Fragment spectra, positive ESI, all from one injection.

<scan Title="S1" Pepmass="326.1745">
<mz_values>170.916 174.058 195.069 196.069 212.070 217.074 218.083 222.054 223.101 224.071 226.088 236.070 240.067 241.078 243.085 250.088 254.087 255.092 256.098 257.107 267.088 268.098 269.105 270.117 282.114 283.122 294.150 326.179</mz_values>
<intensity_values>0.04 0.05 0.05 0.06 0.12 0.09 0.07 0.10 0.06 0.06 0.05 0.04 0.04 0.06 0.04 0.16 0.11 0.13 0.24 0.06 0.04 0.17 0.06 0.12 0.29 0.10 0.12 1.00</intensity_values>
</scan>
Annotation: Best ion formula, uncertain: C20H24NO3+. Eluted at 4.3 min.
Ranked candidates for C20H23NO3 [M+H]+: C=C(C)CCc1c(O)cc(C=Cc2cc(OC)ccn2)cc1OC (0.08) | C=C(C)CCc1c(O)cc(C=Cc2ncccc2OC)cc1OC (0.05) | other (0.87)
Fragment ions: 212.070 C13H10NO2+ (C7H14O lost) | 218.083 C12H12NO3+ (C8H12 lost) | 224.071 C14H10NO2+ (C6H14O lost) | 226.088 C14H12NO2+ (C6H12O lost) | 240.067 C14H10NO3+ (C6H14 lost) | 256.098 C15H14NO3+ (C5H10 lost) | 268.098 C16H14NO3+ (C4H10 lost) | 282.114 C17H16NO3+ (C3H8 lost) | 294.150 C19H20NO2+ (CH4O lost) | 326.179 C20H24NO3+ precursor

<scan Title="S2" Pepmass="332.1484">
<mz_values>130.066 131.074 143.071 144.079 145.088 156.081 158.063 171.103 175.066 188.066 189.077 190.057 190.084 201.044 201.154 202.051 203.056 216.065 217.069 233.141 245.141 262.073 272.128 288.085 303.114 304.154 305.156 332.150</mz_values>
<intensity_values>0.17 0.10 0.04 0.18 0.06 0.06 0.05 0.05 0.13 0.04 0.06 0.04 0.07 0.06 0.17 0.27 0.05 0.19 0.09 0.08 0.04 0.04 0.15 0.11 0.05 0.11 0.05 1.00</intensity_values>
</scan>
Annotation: Best ion formula, uncertain: C18H22NO5+. Eluted at 3.6 min.
Fragment ions: 130.066 C9H8N+ | 143.071 C7H11O3+ (C11H11NO2 lost) | 156.081 C11H10N+ (C7H12O5 lost) | 171.103 C9H15O3+ (C9H7NO2 lost) | 189.077 C8H13O5+ (C10H9N lost) | 190.084 C11H12NO2+ (C7H10O3 lost) | 202.051 C11H8NO3+ (C7H14O2 lost) | 216.065 C12H10NO3+ (C6H12O2 lost) | 262.073 C13H12NO5+ (C5H10 lost) | 272.128 C16H18NO3+ (C2H4O2 lost) | 288.085 C15H14NO5+ (C3H8 lost) | 304.154 C17H22NO4+ (CO lost) | 332.150 C18H22NO5+ precursor

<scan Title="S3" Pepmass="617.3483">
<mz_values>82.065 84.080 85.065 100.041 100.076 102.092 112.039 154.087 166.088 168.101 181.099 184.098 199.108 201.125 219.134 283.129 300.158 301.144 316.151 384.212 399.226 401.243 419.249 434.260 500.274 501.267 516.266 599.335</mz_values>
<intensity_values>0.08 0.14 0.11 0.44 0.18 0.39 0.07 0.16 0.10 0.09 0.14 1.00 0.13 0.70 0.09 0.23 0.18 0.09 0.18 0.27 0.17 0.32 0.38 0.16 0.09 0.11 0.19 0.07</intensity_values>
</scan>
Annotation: Ion C27H49N6O10+, likely [M+H]+ of C27H48N6O10; structure open. Eluted at 2.0 min.
Ranked candidates for C27H48N6O10 [M+H]+: O=C1CCC(=O)N(O)CCCCCN(O)C(=O)CCC(=O)NCCCCCN(O)C(=O)CCC(=O)N(O)CCCCCN1 (0.40) | O=C1CCC(=O)N(O)CCCCCNC(=O)CCC(=O)N(O)CCCCCN(O)C(=O)CCC(=O)N(O)CCCCCN1 (0.23) | other (0.37)
Fragment ions: 82.065 C5H8N+ | 84.080 C5H10N+ | 85.065 C5H9O+ | 100.041 C4H6NO2+ | 100.076 C5H10NO+ | 102.092 C5H12NO+ | 112.039 C5H6NO2+ | 154.087 C8H12NO2+ | 168.101 C9H14NO2+ | 181.099 C9H13N2O2+ | 184.098 C9H14NO3+ | 199.108 C9H15N2O3+ | 201.125 C9H17N2O3+ | 500.274 C22H38N5O8+ (C5H11NO2 lost) | 516.266 C22H38N5O9+ (C5H11NO lost) | 599.335 C27H47N6O9+ (H2O lost)

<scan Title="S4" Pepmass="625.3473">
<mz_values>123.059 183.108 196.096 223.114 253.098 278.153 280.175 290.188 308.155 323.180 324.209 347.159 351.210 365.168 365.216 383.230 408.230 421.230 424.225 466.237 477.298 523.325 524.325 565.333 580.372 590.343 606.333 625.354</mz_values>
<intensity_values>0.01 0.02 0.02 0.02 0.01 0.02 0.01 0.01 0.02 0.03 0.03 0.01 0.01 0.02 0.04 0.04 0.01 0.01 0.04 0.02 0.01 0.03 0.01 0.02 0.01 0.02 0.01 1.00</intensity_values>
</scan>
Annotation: [M+Na]+ of C27H50N6O9; best candidate, uncertain: CC(=O)NCCCCCN(O)C(=O)CCC(=O)NCCCCCN(O)C(=O)CCC(=O)NCCCCCN(O)C(C)=O. This scan alone may not settle the call. Eluted at 2.1 min.
Ranked candidates for C27H50N6O9 [M+Na]+: CC(=O)NCCCCCN(O)C(=O)CCC(=O)NCCCCCN(O)C(=O)CCC(=O)NCCCCCN(O)C(C)=O (0.68) | CC(=O)NCCCCCN(O)C(=O)CCC(=O)NC(C)(C)C(C)N(O)C(=O)CCC(=O)NC(C)C(C)(C)N(O)C(C)=O (0.05) | other (0.27)
Fragment ions: 324.209 C20H26N3O+ | 565.333 C25H46N6NaO7+ (C2H4O2 lost) | 625.354 C27H50N6NaO9+ precursor

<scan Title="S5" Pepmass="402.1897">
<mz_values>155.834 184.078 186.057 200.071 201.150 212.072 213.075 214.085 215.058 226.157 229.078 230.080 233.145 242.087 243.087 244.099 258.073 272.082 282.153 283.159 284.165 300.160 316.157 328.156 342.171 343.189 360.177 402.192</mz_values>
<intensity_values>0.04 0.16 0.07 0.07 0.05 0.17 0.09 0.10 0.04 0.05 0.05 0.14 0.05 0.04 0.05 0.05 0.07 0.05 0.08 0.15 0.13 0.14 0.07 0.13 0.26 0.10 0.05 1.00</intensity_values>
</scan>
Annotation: Ion C22H28NO6+, likely [M+H]+ of C22H27NO6; structure open. This scan alone may not settle the call. Eluted at 3.7 min.
Ranked candidates for C22H27NO6 [M+H]+: CCC(C)C=C(C)C=Cc1cc2c(cn1)C(=O)C(C)(OC(C)=O)C2(O)C(=O)OC (0.16) | CCC(C)C=C(C)C=Cc1cc2c(cn1)C(=O)C(C)(O)C2(OC(C)=O)C(=O)OC (in silico) (0.03) | other (0.81)
Fragment ions: 184.078 C12H10NO+ | 186.057 C11H8NO2+ | 200.071 C12H10NO2+ | 201.150 C11H21O3+ | 212.072 C13H10NO2+ (C9H18O4 lost) | 213.075 C10H13O5+ (C12H15NO lost) | 214.085 C13H12NO2+ (C9H16O4 lost) | 226.157 C16H20N+ (C6H8O6 lost) | 230.080 C13H12NO3+ (C9H16O3 lost) | 243.087 C11H15O6+ (C11H13N lost) | 244.099 C14H14NO3+ (C8H14O3 lost) | 258.073 C14H12NO4+ (C8H16O2 lost) | 284.165 C18H22NO2+ (C4H6O4 lost) | 300.160 C18H22NO3+ (C4H6O3 lost) | 316.157 C18H22NO4+ (C4H6O2 lost) | 328.156 C19H22NO4+ (C3H6O2 lost) | 342.171 C20H24NO4+ (C2H4O2 lost) | 343.189 C21H27O4+ (CHNO2 lost) | 360.177 C20H26NO5+ (C2H2O lost) | 402.192 C22H28NO6+ precursor

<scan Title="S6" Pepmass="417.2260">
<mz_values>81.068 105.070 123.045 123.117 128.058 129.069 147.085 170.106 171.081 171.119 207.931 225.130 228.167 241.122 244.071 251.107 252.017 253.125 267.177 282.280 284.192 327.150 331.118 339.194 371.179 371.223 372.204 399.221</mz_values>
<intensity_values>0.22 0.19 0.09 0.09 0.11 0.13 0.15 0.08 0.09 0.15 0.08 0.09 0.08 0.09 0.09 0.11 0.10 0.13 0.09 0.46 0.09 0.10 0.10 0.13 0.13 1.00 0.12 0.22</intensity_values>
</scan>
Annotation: [M+H]+ of C24H32O6; probably schisandrin A, COc1cc2c(c(OC)c1OC)-c1c(cc(OC)c(OC)c1OC)CC(C)C(C)C2 or a near isomer. This scan alone may not settle the call. Eluted at 3.9 min.
Fragment ions: 105.070 C8H9+ | 123.045 C7H7O2+ | 123.117 C9H15+ | 129.069 C10H9+ | 171.081 C12H11O+ | 225.130 C16H17O+ (C8H16O5 lost) | 241.122 C16H17O2+ (C8H16O4 lost) | 253.125 C17H17O2+ (C7H16O4 lost) | 267.177 C19H23O+ (C5H10O5 lost) | 331.118 C18H19O6+ (C6H14 lost) | 339.194 C22H27O3+ (C2H6O3 lost) | 371.223 C23H31O4+ (CH2O2 lost) | 399.221 C24H31O5+ (H2O lost)

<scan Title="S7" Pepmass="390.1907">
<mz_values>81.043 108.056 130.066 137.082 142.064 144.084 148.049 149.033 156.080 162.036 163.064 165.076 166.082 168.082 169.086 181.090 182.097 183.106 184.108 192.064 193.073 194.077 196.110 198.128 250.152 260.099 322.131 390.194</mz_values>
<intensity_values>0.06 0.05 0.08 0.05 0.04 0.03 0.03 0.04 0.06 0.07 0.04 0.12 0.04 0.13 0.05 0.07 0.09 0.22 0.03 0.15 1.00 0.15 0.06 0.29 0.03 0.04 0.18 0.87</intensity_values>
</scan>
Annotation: [M+H]+ of C22H23N5O2; probably Roquefortine C, C=CC(C)(C)C12CC3C(O)=NC(=Cc4cnc[nH]4)C(=O)N3C1Nc1ccccc12 or a near isomer. Class: Indoles and derivatives. Eluted at 2.4 min.
Ranked candidates for C22H23N5O2 [M+H]+: Roquefortine C, C=CC(C)(C)C12CC3C(O)=NC(=Cc4cnc[nH]4)C(=O)N3C1Nc1ccccc12 (0.60) | other (0.40)
Fragment ions: 81.043 C4H5N2+ | 108.056 C5H6N3+ | 130.066 C9H8N+ | 137.082 C6H9N4+ | 142.064 C10H8N+ | 156.080 C11H10N+ | 165.076 C7H9N4O+ | 168.082 C12H10N+ | 182.097 C13H12N+ | 193.073 C8H9N4O2+ (C14H15N lost) | 196.110 C14H14N+ (C8H10N4O2 lost) | 198.128 C14H16N+ (C8H8N4O2 lost) | 322.131 C17H16N5O2+ (C5H8 lost) | 390.194 C22H24N5O2+ precursor

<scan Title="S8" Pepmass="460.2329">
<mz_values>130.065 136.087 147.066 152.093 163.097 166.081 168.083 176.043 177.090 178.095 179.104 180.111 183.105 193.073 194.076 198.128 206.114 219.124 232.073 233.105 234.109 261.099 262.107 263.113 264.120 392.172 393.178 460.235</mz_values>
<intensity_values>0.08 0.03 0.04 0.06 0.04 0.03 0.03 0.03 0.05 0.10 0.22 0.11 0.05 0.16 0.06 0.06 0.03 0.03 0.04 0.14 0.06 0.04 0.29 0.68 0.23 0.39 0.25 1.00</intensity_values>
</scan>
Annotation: Best ion formula, uncertain: C26H30N5O3+. Eluted at 2.8 min.
Fragment ions: 130.065 C9H8N+ | 136.087 C7H10N3+ | 147.066 C7H7N4+ | 152.093 C6H10N5+ | 163.097 C8H11N4+ | 176.043 C8H6N3O2+ | 193.073 C8H9N4O2+ | 198.128 C14H16N+ | 219.124 C11H15N4O+ | 232.073 C11H10N3O3+ | 261.099 C12H13N4O3+ (C14H17N lost) | 262.107 C15H12N5+ (C11H18O3 lost) | 263.113 C12H15N4O3+ (C14H15N lost) | 392.172 C21H22N5O3+ (C5H8 lost) | 460.235 C26H30N5O3+ precursor

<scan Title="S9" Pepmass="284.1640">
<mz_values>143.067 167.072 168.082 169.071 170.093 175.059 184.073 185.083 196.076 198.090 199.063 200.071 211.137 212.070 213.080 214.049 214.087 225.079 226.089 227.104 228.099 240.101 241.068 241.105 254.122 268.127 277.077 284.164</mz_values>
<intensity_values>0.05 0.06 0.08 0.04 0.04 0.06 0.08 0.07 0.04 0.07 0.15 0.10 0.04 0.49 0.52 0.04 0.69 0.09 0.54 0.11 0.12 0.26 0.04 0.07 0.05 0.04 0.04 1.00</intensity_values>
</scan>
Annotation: Best ion formula, uncertain: C18H22NO2+. Eluted at 2.8 min.
Fragment ions: 168.082 C12H10N+ (C6H12O2 lost) | 196.076 C13H10NO+ (C5H12O lost) | 198.090 C13H12NO+ (C5H10O lost) | 200.071 C12H10NO2+ (C6H12 lost) | 212.070 C13H10NO2+ (C5H12 lost) | 214.087 C13H12NO2+ (C5H10 lost) | 226.089 C14H12NO2+ (C4H10 lost) | 227.104 C15H15O2+ (C3H7N lost) | 240.101 C15H14NO2+ (C3H8 lost) | 284.164 C18H22NO2+ precursor

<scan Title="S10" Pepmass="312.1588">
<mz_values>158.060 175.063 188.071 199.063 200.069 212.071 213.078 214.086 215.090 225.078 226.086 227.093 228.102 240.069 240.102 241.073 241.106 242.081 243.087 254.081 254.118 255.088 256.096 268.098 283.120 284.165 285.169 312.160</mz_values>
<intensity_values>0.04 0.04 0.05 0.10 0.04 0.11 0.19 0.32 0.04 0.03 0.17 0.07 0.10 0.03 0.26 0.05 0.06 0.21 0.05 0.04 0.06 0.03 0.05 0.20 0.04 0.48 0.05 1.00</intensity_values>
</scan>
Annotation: Ion C19H22NO3+, likely [M+H]+ of C19H21NO3; structure open. Eluted at 4.1 min.
Fragment ions: 158.060 C10H8NO+ (C9H14O2 lost) | 188.071 C11H10NO2+ (C8H12O lost) | 212.071 C13H10NO2+ (C6H12O lost) | 214.086 C13H12NO2+ (C6H10O lost) | 226.086 C14H12NO2+ (C5H10O lost) | 228.102 C14H14NO2+ (C5H8O lost) | 240.102 C15H14NO2+ (C4H8O lost) | 242.081 C14H12NO3+ (C5H10 lost) | 254.081 C15H12NO3+ (C4H10 lost) | 254.118 C16H16NO2+ (C3H6O lost) | 256.096 C15H14NO3+ (C4H8 lost) | 268.098 C16H14NO3+ (C3H8 lost) | 284.165 C18H22NO2+ (CO lost) | 312.160 C19H22NO3+ precursor

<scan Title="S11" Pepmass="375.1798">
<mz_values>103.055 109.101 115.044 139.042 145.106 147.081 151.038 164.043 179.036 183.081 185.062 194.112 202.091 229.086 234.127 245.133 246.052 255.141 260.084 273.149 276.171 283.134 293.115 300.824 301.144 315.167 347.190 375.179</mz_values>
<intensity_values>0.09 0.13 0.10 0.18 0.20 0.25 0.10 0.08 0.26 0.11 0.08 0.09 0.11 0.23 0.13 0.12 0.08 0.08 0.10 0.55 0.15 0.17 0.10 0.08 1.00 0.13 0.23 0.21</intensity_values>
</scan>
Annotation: Best ion formula, uncertain: C21H27O6+. Eluted at 4.0 min.
Fragment ions: 103.055 C8H7+ | 109.101 C8H13+ | 147.081 C10H11O+ | 151.038 C8H7O3+ | 183.081 C13H11O+ (C8H16O5 lost) | 185.062 C12H9O2+ (C9H18O4 lost) | 229.086 C14H13O3+ (C7H14O3 lost) | 245.133 C19H17+ (C2H10O6 lost) | 255.141 C17H19O2+ (C4H8O4 lost) | 273.149 C17H21O3+ (C4H6O3 lost) | 283.134 C18H19O3+ (C3H8O3 lost) | 293.115 C19H17O3+ (C2H10O3 lost) | 301.144 C18H21O4+ (C3H6O2 lost) | 375.179 C21H27O6+ precursor

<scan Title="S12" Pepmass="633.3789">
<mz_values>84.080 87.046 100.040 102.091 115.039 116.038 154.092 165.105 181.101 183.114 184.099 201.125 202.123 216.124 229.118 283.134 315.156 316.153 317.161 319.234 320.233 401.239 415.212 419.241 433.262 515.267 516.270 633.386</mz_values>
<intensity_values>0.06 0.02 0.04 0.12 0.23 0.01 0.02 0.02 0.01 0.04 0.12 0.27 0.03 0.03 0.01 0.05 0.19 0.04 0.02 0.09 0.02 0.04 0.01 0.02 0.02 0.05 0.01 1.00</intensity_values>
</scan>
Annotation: Ion C28H53N6O10+, likely [M+H]+ of C28H52N6O10; structure open. Class: Fatty Acyls. Eluted at 2.0 min.
Fragment ions: 84.080 C5H10N+ | 100.040 C4H6NO2+ | 102.091 C5H12NO+ | 115.039 C5H7O3+ | 181.101 C14H13+ | 183.114 C9H15N2O2+ | 202.123 C13H16NO+ | 419.241 C19H35N2O8+ | 515.267 C23H39N4O9+ (C5H14N2O lost) | 633.386 C28H53N6O10+ precursor

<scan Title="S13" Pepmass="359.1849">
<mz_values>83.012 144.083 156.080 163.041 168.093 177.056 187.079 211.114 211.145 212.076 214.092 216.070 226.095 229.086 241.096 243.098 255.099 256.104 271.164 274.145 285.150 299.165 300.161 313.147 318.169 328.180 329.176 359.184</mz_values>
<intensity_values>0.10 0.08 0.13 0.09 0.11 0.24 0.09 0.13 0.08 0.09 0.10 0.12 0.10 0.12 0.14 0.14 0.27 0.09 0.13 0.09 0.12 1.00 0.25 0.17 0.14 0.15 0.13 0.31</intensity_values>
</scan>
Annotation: The ion is C21H27O5+. This scan alone may not settle the call. Eluted at 3.6 min.
Fragment ions: 83.012 C4H3O2+ | 163.041 C9H7O3+ (C12H20O2 lost) | 177.056 C10H9O3+ (C11H18O2 lost) | 211.114 C15H15O+ (C6H12O4 lost) | 229.086 C14H13O3+ (C7H14O2 lost) | 285.150 C18H21O3+ (C3H6O2 lost) | 299.165 C19H23O3+ (C2H4O2 lost) | 313.147 C19H21O4+ (C2H6O lost) | 329.176 C20H25O4+ (CH2O lost) | 359.184 C21H27O5+ precursor

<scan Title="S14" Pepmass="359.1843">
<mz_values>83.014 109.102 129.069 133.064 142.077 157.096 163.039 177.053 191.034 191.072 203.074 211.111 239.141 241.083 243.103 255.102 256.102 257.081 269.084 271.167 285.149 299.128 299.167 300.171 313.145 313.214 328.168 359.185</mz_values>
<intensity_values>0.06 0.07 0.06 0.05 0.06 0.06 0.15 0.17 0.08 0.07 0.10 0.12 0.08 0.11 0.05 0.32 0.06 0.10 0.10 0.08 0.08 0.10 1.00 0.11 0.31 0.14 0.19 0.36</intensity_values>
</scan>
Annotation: Ion C21H27O5+, likely [M+H]+ of C21H26O5; structure open. Eluted at 4.0 min.
Fragment ions: 83.014 C4H3O2+ | 109.102 C8H13+ | 129.069 C10H9+ | 133.064 C9H9O+ | 163.039 C9H7O3+ (C12H20O2 lost) | 177.053 C10H9O3+ (C11H18O2 lost) | 191.034 C10H7O4+ (C11H20O lost) | 191.072 C11H11O3+ (C10H16O2 lost) | 211.111 C15H15O+ (C6H12O4 lost) | 239.141 C17H19O+ (C4H8O4 lost) | 241.083 C15H13O3+ (C6H14O2 lost) | 243.103 C15H15O3+ (C6H12O2 lost) | 255.102 C16H15O3+ (C5H12O2 lost) | 257.081 C15H13O4+ (C6H14O lost) | 271.167 C18H23O2+ (C3H4O3 lost) | 285.149 C18H21O3+ (C3H6O2 lost) | 299.128 C18H19O4+ (C3H8O lost) | 299.167 C19H23O3+ (C2H4O2 lost) | 313.145 C19H21O4+ (C2H6O lost) | 359.185 C21H27O5+ precursor

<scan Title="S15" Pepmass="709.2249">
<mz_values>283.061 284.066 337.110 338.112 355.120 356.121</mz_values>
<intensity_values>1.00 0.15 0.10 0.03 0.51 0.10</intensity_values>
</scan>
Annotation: Best ion formula, uncertain: C40H37O12+. This ion alone may not settle the call. Eluted at 2.4 min.
Fragment ions: 283.061 C16H11O5+

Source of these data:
MS platform: Maxis II HD Bruker q-TOF
Run type: standard
Material: 5-[2-(4-hydroxy-3-methoxyphenyl)ethyl]benzene-1,3-diol
Data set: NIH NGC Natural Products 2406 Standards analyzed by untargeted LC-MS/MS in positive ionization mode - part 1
